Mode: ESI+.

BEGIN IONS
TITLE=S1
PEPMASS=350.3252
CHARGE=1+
228.2035 107
227.2001 999
151.0961 312 C6H15O4+ loss of C13H29N
133.0856 120
101.0594 499 C5H9O2+
89.0595 342
87.0438 258 C4H7O2+
85.1010 165 C6H13+
71.0853 199 C5H11+
57.0697 225 C4H9+
END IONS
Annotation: Likely formula C19H40O4 ([M+NH4]+, ion C19H44NO4+). Class: Organooxygen compounds. Confidence 0.88. RT = 5.4 min.
Candidates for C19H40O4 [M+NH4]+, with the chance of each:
- 2-[2-(2-tridecoxyethoxy)ethoxy]ethanol, CCCCCCCCCCCCCOCCOCCOCCO: 45%
- 2-[2-[2-(11-methyldodecoxy)ethoxy]ethoxy]ethanol, CC(C)CCCCCCCCCCOCCOCCOCCO: 5%
- other: 50%

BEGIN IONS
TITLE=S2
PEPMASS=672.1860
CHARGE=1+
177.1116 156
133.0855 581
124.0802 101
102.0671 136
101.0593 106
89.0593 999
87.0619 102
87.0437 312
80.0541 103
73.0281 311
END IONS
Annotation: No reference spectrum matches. Ranked ion formulas (unconfirmed): C27H34N3O17+ (80% of fragment height). Small ions: 101.0593 C5H9O2+, 89.0593 C4H9O2+, 87.0437 C4H7O2+, 73.0281 C3H5O2+. RT = 5.3 min

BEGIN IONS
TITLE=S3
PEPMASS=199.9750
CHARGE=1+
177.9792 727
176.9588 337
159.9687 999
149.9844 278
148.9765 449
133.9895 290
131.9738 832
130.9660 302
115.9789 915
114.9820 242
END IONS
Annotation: Reads as inorganic or metal-containing ion. Confidence 0.80. RT = 5.4 min

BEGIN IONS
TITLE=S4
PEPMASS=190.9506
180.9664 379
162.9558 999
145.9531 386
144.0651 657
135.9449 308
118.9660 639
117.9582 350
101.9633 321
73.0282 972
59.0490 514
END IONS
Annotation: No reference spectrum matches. No confident formula. Precursor loses CO to 162.9558. RT = 5.5 min

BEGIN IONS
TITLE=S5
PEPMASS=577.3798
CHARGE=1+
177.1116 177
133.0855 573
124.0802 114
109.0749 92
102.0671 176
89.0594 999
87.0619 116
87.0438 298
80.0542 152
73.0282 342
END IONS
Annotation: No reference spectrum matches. No confident formula. Small ions: 89.0594 C4H9O2+, 87.0438 C4H7O2+, 73.0282 C3H5O2+. RT = 5.4 min

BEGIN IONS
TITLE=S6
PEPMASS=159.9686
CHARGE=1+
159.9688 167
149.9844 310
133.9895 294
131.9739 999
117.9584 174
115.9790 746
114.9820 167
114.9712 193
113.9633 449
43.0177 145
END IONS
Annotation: Likely iron adduct ion: FeC3H6NO3+. Confidence 0.97. RT = 5.5 min

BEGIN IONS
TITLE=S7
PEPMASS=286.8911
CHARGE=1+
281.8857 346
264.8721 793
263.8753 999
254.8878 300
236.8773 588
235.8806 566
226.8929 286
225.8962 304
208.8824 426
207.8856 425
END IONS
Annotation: Reads as inorganic or metal-containing ion. Confidence 0.80. RT = 5.5 min

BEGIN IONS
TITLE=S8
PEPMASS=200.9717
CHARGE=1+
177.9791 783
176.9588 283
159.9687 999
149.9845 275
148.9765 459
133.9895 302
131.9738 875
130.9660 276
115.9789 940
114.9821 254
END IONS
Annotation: Reads as inorganic or metal-containing ion. Confidence 0.80. RT = 5.5 min

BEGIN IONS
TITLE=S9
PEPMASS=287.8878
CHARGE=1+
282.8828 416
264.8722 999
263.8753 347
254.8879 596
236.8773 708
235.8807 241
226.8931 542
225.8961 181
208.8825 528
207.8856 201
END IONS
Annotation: Reads as inorganic or metal-containing ion. Confidence 0.80. RT = 5.4 min

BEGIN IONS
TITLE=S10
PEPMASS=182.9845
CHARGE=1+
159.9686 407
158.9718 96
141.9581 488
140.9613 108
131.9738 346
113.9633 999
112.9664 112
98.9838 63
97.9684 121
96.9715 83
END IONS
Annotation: Reads as inorganic or metal-containing ion. Confidence 0.80. RT = 5.5 min

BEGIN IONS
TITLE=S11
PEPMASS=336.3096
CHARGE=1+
151.0961 560 C6H15O4+ loss of C12H27N
133.0856 291
107.0699 57 C4H11O3+
99.1166 42 C7H15+
89.0594 999
87.0438 328 C4H7O2+
85.1009 194 C6H13+
71.0853 284 C5H11+
59.0490 158 C3H7O+
57.0697 294 C4H9+
END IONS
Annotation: [M+NH4]+ of C18H38O4; a weak lead is Triethylene Glycol Monododecyl Ether, CCCCCCCCCCCCOCCOCCOCCO or something close to it. Class: Organooxygen compounds. Confidence 0.50. RT = 5.3 min.
Candidates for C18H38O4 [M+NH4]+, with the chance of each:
- Triethylene Glycol Monododecyl Ether, CCCCCCCCCCCCOCCOCCOCCO: 50%
- other: 50%

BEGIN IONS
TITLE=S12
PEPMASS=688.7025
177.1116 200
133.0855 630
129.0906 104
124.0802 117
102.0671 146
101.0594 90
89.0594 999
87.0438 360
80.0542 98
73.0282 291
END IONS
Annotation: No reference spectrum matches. No confident formula. Small ions: 129.0906 C7H13O2+, 101.0594 C5H9O2+, 89.0594 C4H9O2+, 87.0438 C4H7O2+, 73.0282 C3H5O2+. RT = 5.4 min

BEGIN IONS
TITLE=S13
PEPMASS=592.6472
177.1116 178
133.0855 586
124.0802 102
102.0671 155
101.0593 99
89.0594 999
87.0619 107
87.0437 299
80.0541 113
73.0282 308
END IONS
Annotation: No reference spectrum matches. No confident formula. Small ions: 101.0593 C5H9O2+, 89.0594 C4H9O2+, 87.0437 C4H7O2+, 73.0282 C3H5O2+. RT = 5.5 min

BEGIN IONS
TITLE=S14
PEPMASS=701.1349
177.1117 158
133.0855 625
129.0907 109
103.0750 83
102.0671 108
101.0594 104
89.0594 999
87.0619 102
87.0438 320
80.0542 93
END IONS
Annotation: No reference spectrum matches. Ranked ion formulas (unconfirmed): C23H34NaO23+ (80% of fragment height). Small ions: 129.0907 C7H13O2+, 103.0750 C5H11O2+, 101.0594 C5H9O2+, 89.0594 C4H9O2+, 87.0438 C4H7O2+. RT = 5.4 min

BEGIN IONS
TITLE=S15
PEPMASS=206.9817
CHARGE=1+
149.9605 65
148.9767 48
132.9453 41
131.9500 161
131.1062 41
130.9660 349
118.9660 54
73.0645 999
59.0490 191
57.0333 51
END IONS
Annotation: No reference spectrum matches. No confident formula. Precursor loses C2H5NO2 to 131.9500. RT = 5.5 min

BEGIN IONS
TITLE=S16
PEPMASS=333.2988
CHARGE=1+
228.2033 105
227.2000 999
151.0960 134 C6H15O4+ loss of C13H26
133.0855 70
89.0594 375
87.0437 128 C4H7O2+
85.1009 213 C6H13+
73.0282 63 C3H5O2+
71.0853 283 C5H11+
57.0697 351 C4H9+
END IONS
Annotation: The ion is C19H41O4+. Class: Organooxygen compounds. Confidence 0.98. RT = 5.3 min

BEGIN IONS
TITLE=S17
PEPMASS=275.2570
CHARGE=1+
107.0699 619 C4H11O3+ loss of C12H24
89.0594 999
85.1009 381 C6H13+ loss of C10H22O3
71.0853 531 C5H11+
59.0490 66 C3H7O+
57.0697 716 C4H9+
END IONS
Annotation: [M+H]+ of C16H34O3; probably 2-(2-dodecoxyethoxy)ethanol, CCCCCCCCCCCCOCCOCCO or a near isomer. Class: Organooxygen compounds. Confidence 0.77. RT = 5.3 min.
Candidates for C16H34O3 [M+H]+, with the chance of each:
- 2-(2-dodecoxyethoxy)ethanol, CCCCCCCCCCCCOCCOCCO: 77%
- other: 23%

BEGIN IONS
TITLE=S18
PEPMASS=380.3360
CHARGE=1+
363.3100 73 C20H43O5+ loss of NH3
195.1222 343 C8H19O5+ loss of C12H27N
177.1118 90
133.0856 480
101.0594 95 C5H9O2+
89.0594 999
87.0438 74 C4H7O2+
85.1009 219 C6H13+
71.0853 212 C5H11+
57.0697 265 C4H9+
END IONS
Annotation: [M+NH4]+ of C20H42O5; probably 3,6,9,12-Tetraoxatetracosan-1-ol, CCCCCCCCCCCCOCCOCCOCCOCCO or a near isomer. Class: Organooxygen compounds. Confidence 0.79. RT = 5.3 min.
Candidates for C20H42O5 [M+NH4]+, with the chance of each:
- 3,6,9,12-Tetraoxatetracosan-1-ol, CCCCCCCCCCCCOCCOCCOCCOCCO: 79%
- 2-[2-[2-[2-(5-methylundecoxy)ethoxy]ethoxy]ethoxy]ethanol, CCCCCCC(C)CCCCOCCOCCOCCOCCO: 5%
- other: 16%

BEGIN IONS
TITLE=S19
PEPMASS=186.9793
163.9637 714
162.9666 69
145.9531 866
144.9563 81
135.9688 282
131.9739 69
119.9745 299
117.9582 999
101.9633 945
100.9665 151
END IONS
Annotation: Reads as inorganic or metal-containing ion. Confidence 0.80. RT = 5.4 min

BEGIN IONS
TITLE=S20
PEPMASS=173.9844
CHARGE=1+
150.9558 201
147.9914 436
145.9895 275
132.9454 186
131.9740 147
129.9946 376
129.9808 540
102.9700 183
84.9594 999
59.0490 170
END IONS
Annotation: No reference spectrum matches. No confident formula. Precursor loses CO to 145.9895, C2H2O to 131.9740, CO2 to 129.9946. RT = 5.5 min

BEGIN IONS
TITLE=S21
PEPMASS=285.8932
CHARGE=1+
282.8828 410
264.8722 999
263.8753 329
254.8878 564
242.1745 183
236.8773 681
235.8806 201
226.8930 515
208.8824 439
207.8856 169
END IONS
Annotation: Reads as inorganic or metal-containing ion. Confidence 0.80. RT = 5.4 min

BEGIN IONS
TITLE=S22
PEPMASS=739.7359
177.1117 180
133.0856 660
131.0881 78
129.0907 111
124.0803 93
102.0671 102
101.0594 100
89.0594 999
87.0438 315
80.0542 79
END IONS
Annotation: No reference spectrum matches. No confident formula. Small ions: 129.0907 C7H13O2+, 101.0594 C5H9O2+, 89.0594 C4H9O2+, 87.0438 C4H7O2+. RT = 5.4 min

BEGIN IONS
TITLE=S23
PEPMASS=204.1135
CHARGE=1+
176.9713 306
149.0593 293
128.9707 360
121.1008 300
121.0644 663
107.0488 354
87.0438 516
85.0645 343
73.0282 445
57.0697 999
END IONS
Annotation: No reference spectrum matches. No confident formula. Small ions: 121.1008 C9H13+, 121.0644 C8H9O+, 107.0488 C7H7O+, 85.0645 C5H9O+, 57.0697 C4H9+. RT = 5.3 min

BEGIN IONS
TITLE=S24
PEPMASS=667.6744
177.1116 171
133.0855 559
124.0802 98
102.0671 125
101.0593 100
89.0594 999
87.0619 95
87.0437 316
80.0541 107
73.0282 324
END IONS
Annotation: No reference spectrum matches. No confident formula. Small ions: 101.0593 C5H9O2+, 89.0594 C4H9O2+, 87.0437 C4H7O2+, 73.0282 C3H5O2+. RT = 5.4 min

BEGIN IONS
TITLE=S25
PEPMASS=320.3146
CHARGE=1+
171.1375 68 C10H19O2+ loss of C8H23NO
151.0961 148
133.0855 116
107.0700 53 C4H11O3+
90.0627 80
89.0594 999
85.1009 186 C6H13+
71.0853 341 C5H11+
59.0490 54 C3H7O+
57.0697 388 C4H9+
END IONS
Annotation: Best ion formula, uncertain: C18H42NO3+. Confidence 0.70. RT = 5.3 min.
Candidates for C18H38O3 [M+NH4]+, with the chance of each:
- 2-(2-tetradecoxyethoxy)ethanol, CCCCCCCCCCCCCCOCCOCCO: 23%
- other: 77%

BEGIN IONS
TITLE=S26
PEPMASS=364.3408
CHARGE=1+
151.0961 404 C6H15O4+
133.0855 349
107.0698 86 C4H11O3+
101.0595 82 C5H9O2+
89.0594 999
87.0437 561 C4H7O2+
85.1009 227 C6H13+
71.0853 347 C5H11+
59.0490 184 C3H7O+
57.0697 392 C4H9+
END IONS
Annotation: Likely formula C20H42O4 ([M+NH4]+, ion C20H46NO4+). Confidence 0.82. RT = 5.3 min.
Candidates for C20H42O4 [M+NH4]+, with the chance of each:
- 2-[2-(2-tetradecoxyethoxy)ethoxy]ethanol, CCCCCCCCCCCCCCOCCOCCOCCO: 44%
- other: 56%

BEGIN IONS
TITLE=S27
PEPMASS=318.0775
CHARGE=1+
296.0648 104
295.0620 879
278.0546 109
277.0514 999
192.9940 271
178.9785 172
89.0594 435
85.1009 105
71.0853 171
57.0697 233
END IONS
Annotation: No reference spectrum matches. No confident formula. Small ions: 89.0594 C4H9O2+, 85.1009 C6H13+, 71.0853 C5H11+, 57.0697 C4H9+. RT = 5.5 min

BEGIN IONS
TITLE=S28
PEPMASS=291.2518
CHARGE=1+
151.0962 131 C6H15O4+ loss of C10H20
133.0856 117
107.0700 262 C4H11O3+ loss of C12H24O
89.0594 999
85.1009 322 C6H13+
71.0853 355 C5H11+
59.0490 54 C3H7O+
57.0697 369 C4H9+
END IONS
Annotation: [M+H]+ of C16H34O4; a weak lead is 2-[2-(2-decoxyethoxy)ethoxy]ethanol, CCCCCCCCCCOCCOCCOCCO or something close to it. Class: Organooxygen compounds. Confidence 0.55. RT = 5.4 min.
Candidates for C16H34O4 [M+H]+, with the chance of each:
- 2-[2-(2-decoxyethoxy)ethoxy]ethanol, CCCCCCCCCCOCCOCCOCCO: 55%
- 2-[2-(2-decan-2-yloxyethoxy)ethoxy]ethanol, CCCCCCCCC(C)OCCOCCOCCO: 4%
- other: 41%

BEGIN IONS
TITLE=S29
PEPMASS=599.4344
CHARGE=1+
177.1117 171 C8H17O4+
157.1219 181 C9H17O2+
133.0855 527
117.0906 275 C6H13O2+
102.0671 167
99.0801 518 C6H11O+
89.0594 999 C4H9O2+
87.0438 351 C4H7O2+
85.0645 220 C5H9O+
73.0282 301 C3H5O2+
END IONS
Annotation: Best ion formula, uncertain: C30H63O11+. Confidence 0.70. RT = 5.4 min

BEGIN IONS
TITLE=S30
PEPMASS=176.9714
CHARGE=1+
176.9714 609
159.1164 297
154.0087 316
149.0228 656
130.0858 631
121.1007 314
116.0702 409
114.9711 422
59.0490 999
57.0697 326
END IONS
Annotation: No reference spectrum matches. No confident formula. RT = 5.5 min

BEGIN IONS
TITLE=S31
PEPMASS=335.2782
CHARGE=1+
288.8388 43
151.0961 360 C6H15O4+ loss of C12H24O
133.0855 278
107.0699 55 C4H11O3+
89.0594 999
87.0438 88 C4H7O2+
85.1009 247 C6H13+
71.0853 292 C5H11+
59.0490 50 C3H7O+
57.0697 296 C4H9+
END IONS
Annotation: [M+H]+ of C18H38O5; a weak lead is 2-[2-[2-(2-decoxyethoxy)ethoxy]ethoxy]ethanol, CCCCCCCCCCOCCOCCOCCOCCO or something close to it. Class: Organooxygen compounds. Confidence 0.68. RT = 5.4 min.
Candidates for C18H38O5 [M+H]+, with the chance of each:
- 2-[2-[2-(2-decoxyethoxy)ethoxy]ethoxy]ethanol, CCCCCCCCCCOCCOCCOCCOCCO: 68%
- other: 32%

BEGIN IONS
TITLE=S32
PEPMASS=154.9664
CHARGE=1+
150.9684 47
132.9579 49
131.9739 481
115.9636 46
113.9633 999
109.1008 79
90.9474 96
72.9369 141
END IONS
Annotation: Likely iron adduct ion: FeC4H5NO2+. Confidence 0.97. RT = 5.5 min

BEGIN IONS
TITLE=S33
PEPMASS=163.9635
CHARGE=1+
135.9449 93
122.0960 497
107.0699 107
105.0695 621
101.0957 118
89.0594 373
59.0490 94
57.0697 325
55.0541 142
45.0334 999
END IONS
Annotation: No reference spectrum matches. No confident formula. RT = 5.5 min

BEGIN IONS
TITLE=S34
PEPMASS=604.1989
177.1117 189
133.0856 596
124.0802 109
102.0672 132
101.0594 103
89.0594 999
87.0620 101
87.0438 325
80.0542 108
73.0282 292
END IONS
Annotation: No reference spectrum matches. Ranked ion formulas (unconfirmed): C33H34NO8S+ (81% of fragment height). Small ions: 101.0594 C5H9O2+, 89.0594 C4H9O2+, 87.0438 C4H7O2+, 73.0282 C3H5O2+. RT = 5.4 min

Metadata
Species: Archangium primigenium
Acquired on: Orbitrap Fusion
Sample metadata: method: Orbitrap Fusion
Title: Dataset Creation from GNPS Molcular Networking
